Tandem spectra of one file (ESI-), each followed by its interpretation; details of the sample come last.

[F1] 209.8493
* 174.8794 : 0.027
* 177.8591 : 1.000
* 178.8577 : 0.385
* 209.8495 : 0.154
Likely inorganic or metal-containing ion. tR 28.3 min. Energy setting: 21.5.

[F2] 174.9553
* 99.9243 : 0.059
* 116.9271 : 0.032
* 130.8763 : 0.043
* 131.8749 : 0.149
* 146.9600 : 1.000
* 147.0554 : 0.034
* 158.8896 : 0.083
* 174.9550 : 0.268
Likely inorganic or metal-containing ion. tR 28.3 min. Energy setting: 21.5.

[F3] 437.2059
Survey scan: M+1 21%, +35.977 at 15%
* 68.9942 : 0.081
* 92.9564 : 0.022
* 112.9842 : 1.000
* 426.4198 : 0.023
Best ion formula, uncertain: C23H30N2NaO5-. Another ion of the same compound would help confirm this. tR 28.3 min. Energy setting: 21.5.

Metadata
Sample origin: Solanum lycopersicum
Acquired on: Thermo Q Exactive Plus Orbitrap
Preparation in this study: Roots ground in liquid nitrogen, extracted with isopropanol/chloroform/water plus EquiSPLASH standard; C30 reversed-phase UHPLC, Q Exactive Plus, data-dependent MS/MS, positive and negative mode.
Study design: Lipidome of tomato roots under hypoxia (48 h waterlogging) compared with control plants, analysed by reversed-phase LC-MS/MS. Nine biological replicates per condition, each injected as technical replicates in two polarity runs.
Method: C30 reversed phase, negative mode
Extract: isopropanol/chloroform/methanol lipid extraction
Treatment: control (no waterlogging)
Material: roots
Strain: Moneymaker
Title: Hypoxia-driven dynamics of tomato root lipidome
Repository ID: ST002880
